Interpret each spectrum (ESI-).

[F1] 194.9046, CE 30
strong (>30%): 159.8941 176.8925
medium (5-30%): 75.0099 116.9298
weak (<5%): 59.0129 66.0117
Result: Reads as inorganic or metal-containing ion. (p = 0.80) The spectrum may be mixed. Observed at 5.9 min.

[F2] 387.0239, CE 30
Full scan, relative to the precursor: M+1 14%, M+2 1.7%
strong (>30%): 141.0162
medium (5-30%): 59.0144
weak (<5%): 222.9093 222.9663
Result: Reads as salt cluster ion (C10H15O10Na4-). This scan alone may not settle the call. (p = 0.87). Observed at 5.9 min.

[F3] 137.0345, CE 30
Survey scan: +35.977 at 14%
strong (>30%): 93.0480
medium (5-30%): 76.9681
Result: Ion formula C6H5N2O2-; adduct and structure open. Possibly formed in the source. Observed at 5.8 min.

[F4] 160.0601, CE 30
strong (>30%): 59.0140 [C2H3O2-]
medium (5-30%): 60.0173 88.0411 [C3H6NO2-]
Result: C6H10NO4-; most likely C6H11NO4 as [M-H]-. No structure assigned. (p = 0.77) The spectrum may be mixed. Observed at 5.8 min.

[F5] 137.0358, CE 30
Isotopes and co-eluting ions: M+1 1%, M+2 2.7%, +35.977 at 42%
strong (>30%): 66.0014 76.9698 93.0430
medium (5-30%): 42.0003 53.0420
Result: Best ion formula, uncertain: C6H5N2O2-. Observed at 5.8 min.

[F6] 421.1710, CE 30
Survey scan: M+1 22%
strong (>30%): 127.0482 128.0360 [C5H6NO3-] 145.0567 164.0725 [C9H10NO2-] 359.1830
medium (5-30%): 147.0453 [C9H7O2-] 211.1205 256.0871 [C17H10N3-] 256.0985 [C15H14NO3-] 275.1091 403.1707 421.1678 [C19H25N4O7- precursor]
Result: C19H25N4O7-; most likely C19H26N4O7 as [M-H]-. No structure assigned. This scan alone may not settle the call. (p = 0.92). Observed at 5.8 min.
Structure candidates for C19H26N4O7 [M-H]-, most likely first: 0.40 Gln-Glu-Phe, NC(=O)CCC(N)C(=O)NC(CCC(=O)O)C(=O)NC(Cc1ccccc1)C(=O)O; 0.60 something else

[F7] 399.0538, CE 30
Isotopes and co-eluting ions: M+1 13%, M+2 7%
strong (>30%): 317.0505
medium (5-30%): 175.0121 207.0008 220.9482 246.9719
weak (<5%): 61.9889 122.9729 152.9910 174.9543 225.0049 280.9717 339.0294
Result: Formula candidates: C10H16N4O11P-, score 0.21. Observed at 5.8 min.

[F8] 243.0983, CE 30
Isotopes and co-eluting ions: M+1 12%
strong (>30%): 149.0722 [C8H9N2O-]
medium (5-30%): 73.0300 [C3H5O2-] 81.0457 [C4H5N2-] 109.0776 [C6H9N2-] 122.0607 [C7H8NO-] 153.0679 [C7H9N2O2-]
weak (<5%): 92.0493 107.0623 119.0614 120.0471 121.0525 131.0616 147.0562 166.0747
Result: Best ion formula, uncertain: C10H15N2O5-. (p = 0.53). Observed at 5.8 min.

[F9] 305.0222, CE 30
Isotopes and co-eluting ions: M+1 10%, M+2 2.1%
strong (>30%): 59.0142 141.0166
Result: Reads as salt cluster ion (C8H12O8Na3-). (p = 0.97). Observed at 5.9 min.

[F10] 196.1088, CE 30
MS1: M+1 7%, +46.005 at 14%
strong (>30%): 93.0454 [C5H5N2-]
weak (<5%): 66.0337 109.0356 177.9021
Result: C9H14N3O2-; most likely C9H15N3O2 as [M-H]-. No structure assigned. Class: Carboxylic acids and derivatives. (p = 0.87). Observed at 5.8 min.
Structure candidates for C9H15N3O2 [M-H]-, most likely first: 0.45 Hercynine, C[N+](C)(C)C(Cc1cnc[nH]1)C(=O)[O-]; 0.03 3-(1H-imidazol-5-yl)-2-(propylamino)propanoic acid, CCCNC(Cc1cnc[nH]1)C(=O)O; 0.52 something else

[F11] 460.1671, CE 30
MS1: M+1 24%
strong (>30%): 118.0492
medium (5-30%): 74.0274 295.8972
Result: Best ion formula, uncertain: C16H30NO14-. Another ion of the same compound would help confirm this. Observed at 5.9 min.

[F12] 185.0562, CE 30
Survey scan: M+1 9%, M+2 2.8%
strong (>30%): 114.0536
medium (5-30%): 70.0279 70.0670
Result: Best ion formula, uncertain: C7H9N2O4-. Some main peaks are unassigned, so the spectrum may be mixed. Observed at 5.8 min.

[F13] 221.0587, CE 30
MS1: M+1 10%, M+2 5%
strong (>30%): 59.0148 [C2H3O2-]
medium (5-30%): 60.0191 62.9914 [CH3OS-] 110.0690 113.0702
Result: C7H13N2O4S-; most likely C7H14N2O4S as [M-H]-. No structure assigned. Class: Carboxylic acids and derivatives. (p = 0.71). Observed at 5.8 min.

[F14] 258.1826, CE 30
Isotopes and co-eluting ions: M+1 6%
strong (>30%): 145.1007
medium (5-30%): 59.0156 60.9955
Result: Ion formula C12H24N3O3-; adduct and structure open. This scan alone may not settle the call. Some main peaks are unassigned, so the spectrum may be mixed. Observed at 5.8 min.

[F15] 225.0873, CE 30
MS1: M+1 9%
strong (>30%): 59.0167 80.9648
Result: Ion formula C10H13N2O4-; adduct and structure open. This scan alone may not settle the call. Some main peaks are unassigned, so the spectrum may be mixed. Observed at 5.8 min.

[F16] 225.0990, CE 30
strong (>30%): 81.0452 [C4H5N2-] 87.0574 [C3H7N2O-] 110.0724 [C5H8N3-]
Result: [M-H]- of C9H14N4O3; a weak lead is Carnosine, NCCC(=O)NC(Cc1cnc[nH]1)C(=O)O or something close to it. Class: Carboxylic acids and derivatives. (p = 0.56). Observed at 5.8 min.
Structure candidates for C9H14N4O3 [M-H]-, most likely first: 0.28 Alanylhistidine, CC(N)C(=O)NC(Cc1cnc[nH]1)C(=O)O; 0.07 Carnosine, NCCC(=O)NC(Cc1cnc[nH]1)C(=O)O; 0.65 something else

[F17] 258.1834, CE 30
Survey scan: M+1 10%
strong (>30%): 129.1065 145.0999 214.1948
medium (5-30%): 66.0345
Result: Best ion formula, uncertain: C12H24N3O3-. This scan alone may not settle the call. Some main peaks are unassigned, so the spectrum may be mixed. Observed at 5.7 min.

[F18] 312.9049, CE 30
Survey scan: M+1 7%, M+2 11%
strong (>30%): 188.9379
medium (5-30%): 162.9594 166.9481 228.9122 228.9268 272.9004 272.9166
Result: Reads as inorganic or metal-containing ion. (p = 0.80). Observed at 5.9 min.

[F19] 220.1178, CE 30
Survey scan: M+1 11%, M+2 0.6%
strong (>30%): 59.0140 [C2H3O2-]
weak (<5%): 146.0789
Result: C9H18NO5-; most likely C9H19NO5 as [M-H]-. No structure assigned. This scan alone may not settle the call. (p = 0.79). Observed at 5.8 min.

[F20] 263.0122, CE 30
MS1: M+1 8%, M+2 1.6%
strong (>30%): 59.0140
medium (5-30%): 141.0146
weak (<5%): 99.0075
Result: Reads as salt cluster ion (C6H10O7Na3-). (p = 0.97). Observed at 5.9 min.

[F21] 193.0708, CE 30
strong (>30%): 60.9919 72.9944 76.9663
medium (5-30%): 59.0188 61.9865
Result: Best ion formula, uncertain: C7H13O6-. Some main peaks are unassigned, so the spectrum may be mixed. Observed at 5.8 min.

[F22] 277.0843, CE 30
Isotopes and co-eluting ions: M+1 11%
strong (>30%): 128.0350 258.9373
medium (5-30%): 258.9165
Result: Best ion formula, uncertain: C10H17N2O5S-. This scan alone may not settle the call. Some main peaks are unassigned, so the spectrum may be mixed. Observed at 5.9 min.

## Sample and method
Instrument: ABI Sciex 6600 TripleTOF
Preparation in this study: Frozen holobiont ground, extracted with methanol/acetonitrile/water (2:2:1), dried, reconstituted in acetonitrile/water; HILIC (BEH Amide) LC-MS/MS on TripleTOF 6600, IDA, positive and negative modes.
Run details: run type: pooled QC; method: HILIC, negative mode; chromatography: HILIC; ACQUITY UPLC BEH Amide (100 x 2.1mm,1.7um); material: Holobiont; sample source: holobiont
Title: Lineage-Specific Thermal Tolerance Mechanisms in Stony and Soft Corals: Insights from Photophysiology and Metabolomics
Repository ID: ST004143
